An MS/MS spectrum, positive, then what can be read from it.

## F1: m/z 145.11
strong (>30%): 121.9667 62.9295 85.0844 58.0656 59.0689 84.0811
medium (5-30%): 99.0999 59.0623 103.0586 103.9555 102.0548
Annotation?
Reads as inorganic or metal-containing ion. A better scan would help confirm this. Eluted at 563 s.

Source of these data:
Species: Homo sapiens
Acquired on: Q Exactive
Material: urine
Clinical group: resistant hypertension patients
Method: pHILIC, Q Exactive, positive mode MS/MS
Extract: chloroform/methanol/water (1:3:1)
Smoking: ExSmoker
Dataset: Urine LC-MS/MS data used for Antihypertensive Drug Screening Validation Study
